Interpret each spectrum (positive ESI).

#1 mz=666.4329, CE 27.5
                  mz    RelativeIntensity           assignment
              60.081                    8            C3H10N+
              71.073                    4
              86.097                   45            C5H12N+
              98.984                    2
             104.107                    4
             125.000                   32           C2H6O4P+
             184.073                  100         C5H15NO4P+
             666.432                   11 C33H65NO10P+ (precursor)
Interpretation: Tentatively the lipid PC 25:1;O2 (C33H64NO10P, [M+H]+).

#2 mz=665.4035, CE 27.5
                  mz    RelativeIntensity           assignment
              81.070                   11              C6H9+
              89.039                    7              C7H5+
              91.054                    6              C7H7+
              93.070                   12              C7H9+
              95.086                   19             C7H11+
             105.070                   13              C8H9+
             107.086                   22             C8H11+
             109.101                   13             C8H13+
             117.033                   25             C8H5O+
             119.085                   26             C9H11+
             121.101                   16             C9H13+
             131.085                   10            C10H11+
             133.101                   20            C10H13+
             135.116                   10            C10H15+
             143.085                    5            C11H11+
             145.028                   68            C9H5O2+
             145.101                   17            C11H13+
             147.116                   13            C11H15+
             149.059                   12            C9H9O2+
             149.132                    6            C11H17+
             157.101                    8            C12H13+
             159.116                   13            C12H15+
             161.132                    7            C12H17+
             173.132                   11            C13H17+
             175.148                    8            C13H19+
             177.054                  100           C10H9O3+
             185.132                   11            C14H17+
             187.147                   14            C14H19+
             189.163                    6            C14H21+
             195.065                   10          C10H11O4+
             199.147                    8            C15H19+
             201.163                   16            C15H21+
             203.143                    8           C14H19O+
             407.329                   13           C29H43O+
             435.325                    8          C30H43O2+
             453.335                    5          C30H45O3+
Interpretation: Likely formula C40H56O8 ([M+H]+, ion C40H57O8+). Likely class: Prenol lipids.
Ranked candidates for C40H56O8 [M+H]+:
- 3-O-trans-Feruloyleuscaphic acid, COc1cc(C=CC(=O)OC2C(O)CC3(C)C(CCC4(C)C3CC=C3C5C(C(=O)O)(CCC(C)C5(C)O)CCC34C)C2(C)C)ccc1O (14%)
- COc1cc(C=CC(=O)OCC2(C)C(O)C(O)CC3(C)C2CCC2(C)C3CC=C3C4CC(C)(C)CCC4(C(=O)O)CCC32C)ccc1O (in silico) (3%)
- other (83%)

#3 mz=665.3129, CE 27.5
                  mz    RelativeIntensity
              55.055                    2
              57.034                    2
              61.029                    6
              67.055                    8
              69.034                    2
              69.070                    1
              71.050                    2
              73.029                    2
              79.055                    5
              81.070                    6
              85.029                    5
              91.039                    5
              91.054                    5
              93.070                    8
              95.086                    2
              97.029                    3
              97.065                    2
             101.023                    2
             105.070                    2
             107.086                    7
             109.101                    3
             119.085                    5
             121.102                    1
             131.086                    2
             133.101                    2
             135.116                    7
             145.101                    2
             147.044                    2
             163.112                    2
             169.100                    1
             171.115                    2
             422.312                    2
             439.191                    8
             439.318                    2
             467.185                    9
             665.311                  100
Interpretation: Low-mass fragments fit 163.112 C11H15O+, 145.101 C11H13+, 135.116 C10H15+, 133.101 C10H13+, 131.086 C10H11+, 121.102 C9H13+, 119.085 C9H11+, 109.101 C8H13+, 107.086 C8H11+, 105.070 C8H9+, 101.023 C4H5O3+, 97.065 C6H9O+, 97.029 C5H5O2+, 95.086 C7H11+, 93.070 C7H9+, 91.054 C7H7+, 91.039 C3H7O3+, 85.029 C4H5O2+, 81.070 C6H9+, 79.055 C6H7+, 73.029 C3H5O2+, 71.050 C4H7O+, 69.070 C5H9+, 67.055 C5H7+.

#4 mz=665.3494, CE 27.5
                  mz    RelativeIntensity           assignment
              50.041                    1
              55.055                    1              C4H7+
              57.034                    1             C3H5O+
              61.029                    5            C2H5O2+
              67.055                    7              C5H7+
              69.034                    2             C4H5O+
              69.070                    2              C5H9+
              73.029                    2            C3H5O2+
              79.055                    4              C6H7+
              81.034                    2             C5H5O+
              81.070                    8              C6H9+
              83.086                    1             C6H11+
              85.029                    4            C4H5O2+
              91.039                    1            C3H7O3+
              91.055                    3              C7H7+
              93.070                    6              C7H9+
              95.050                    1             C6H7O+
              95.086                    1             C7H11+
              97.029                    4            C5H5O2+
              97.065                    1             C6H9O+
             105.070                    1              C8H9+
             107.086                    5             C8H11+
             119.085                    1             C9H11+
             121.101                    2             C9H13+
             127.039                    1            C6H7O3+
             131.085                    1            C10H11+
             133.101                    1            C10H13+
             149.132                    4            C11H17+
             159.116                    1            C12H15+
             235.131                    1        C12H20NaO3+
             243.083                    1         C9H16NaO6+
             284.072                    1
             447.268                    1
             453.208                   19        C21H34NaO9+
             568.112                    1
             665.348                  100 C33H54NaO12+ (precursor)
Interpretation: Likely formula C33H54O12 ([M+Na]+, ion C33H54NaO12+).

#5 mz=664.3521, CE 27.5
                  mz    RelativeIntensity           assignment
              55.055                   19              C4H7+
              57.034                   21             C3H5O+
              67.055                   39              C5H7+
              69.070                   10              C5H9+
              79.055                   31              C6H7+
              81.034                  100             C5H5O+
              81.070                   33              C6H9+
              83.049                   20             C5H7O+
              83.086                   19             C6H11+
              85.029                   39            C4H5O2+
              91.054                   95              C7H7+
              93.070                   39              C7H9+
              95.049                   29             C6H7O+
              95.086                   27             C7H11+
             105.070                   29              C8H9+
             109.101                   15             C8H13+
             119.085                   91             C9H11+
             129.070                   12             C10H9+
             131.085                   12            C10H11+
             133.101                   10            C10H13+
             137.096                   31            C9H13O+
             147.080                   11           C10H11O+
             147.116                   14            C11H15+
             157.101                   16            C12H13+
             165.090                   22          C10H13O2+
             167.070                   15           C9H11O3+
             175.111                   15           C12H15O+
             193.122                   34          C12H17O2+
             211.132                   43          C12H19O3+
             239.126                   15
             257.137                   29          C13H21O5+
             267.158                   20
             285.168                   38          C15H25O5+
             431.241                   22
             449.251                   22
             467.262                   53          C25H39O8+
Interpretation: Tentatively the lipid MGDG 22:4;O4 (C31H50O14, [M+NH4]+).

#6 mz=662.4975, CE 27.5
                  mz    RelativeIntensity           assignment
              55.055                   39              C4H7+
              57.034                   10             C3H5O+
              57.071                   11              C4H9+
              67.055                  100              C5H7+
              69.070                   28              C5H9+
              79.055                   87              C6H7+
              81.070                   92              C6H9+
              83.086                   10             C6H11+
              87.044                   28            C4H7O2+
              91.054                   59              C7H7+
              92.086                    7
              93.070                   81              C7H9+
              95.049                    9             C6H7O+
              95.086                   77             C7H11+
             105.070                   37              C8H9+
             107.086                   35             C8H11+
             109.065                    9             C7H9O+
             109.102                    7             C8H13+
             117.070                   10              C9H9+
             119.086                   31             C9H11+
             121.101                   27             C9H13+
             131.085                   24            C10H11+
             133.101                   27            C10H13+
             135.117                   24            C10H15+
             145.101                    9            C11H13+
             147.117                    8            C11H15+
             149.095                    9           C10H13O+
             159.117                   11            C12H15+
             269.173                    7
             275.199                    8          C18H27O2+
             316.212                    6         C16H30NO5+
             335.258                   40          C21H35O3+
             349.235                    9
             506.371                    7
             529.385                   50
             569.418                   10          C36H57O5+
Interpretation: Tentative composition C39H68NO7+.

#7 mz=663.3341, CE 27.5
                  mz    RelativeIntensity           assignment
              55.055                    2              C4H7+
              55.952                    1
              61.029                    2            C2H5O2+
              67.055                    8              C5H7+
              69.034                    1             C4H5O+
              69.071                    2              C5H9+
              73.029                    3            C3H5O2+
              78.885                    2
              79.055                   11              C6H7+
              81.070                    8              C6H9+
              85.029                    7            C4H5O2+
              91.054                    4              C7H7+
              93.070                   10              C7H9+
              95.086                    3             C7H11+
              97.029                    2            C5H5O2+
              97.065                    2             C6H9O+
             105.070                    3              C8H9+
             107.086                    4             C8H11+
             109.101                    2             C8H13+
             119.085                    2             C9H11+
             121.102                    2             C9H13+
             135.117                    7            C10H15+
             145.101                    3            C11H13+
             147.116                    2            C11H15+
             163.112                    2           C11H15O+
             191.034                    3           C10H7O4+
             201.163                    2            C15H21+
             213.165                    2
             273.719                    2
             369.746                    2
             439.192                   15        C20H32NaO9+
             465.209                    4        C22H34NaO9+
             546.367                    2
             663.333                  100 C33H52NaO12+ (precursor)
Interpretation: Likely formula C33H52O12 ([M+Na]+, ion C33H52NaO12+).

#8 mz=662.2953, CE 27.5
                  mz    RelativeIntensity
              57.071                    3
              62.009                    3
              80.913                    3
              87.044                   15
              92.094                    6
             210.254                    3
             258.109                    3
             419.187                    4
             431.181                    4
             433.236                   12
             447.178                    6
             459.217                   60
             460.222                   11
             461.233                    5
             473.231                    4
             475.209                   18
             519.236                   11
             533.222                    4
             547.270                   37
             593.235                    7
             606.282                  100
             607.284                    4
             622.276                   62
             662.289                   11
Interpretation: Neutral losses: C8H13NO5 to 459.217. Low-mass fragments fit 87.044 C4H7O2+.

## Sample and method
Study organism: Nerium oleander
Acquired on: Q Exactive
Study: Reference metabolome of Nerium oleander, several tissues, redundant spectra removed
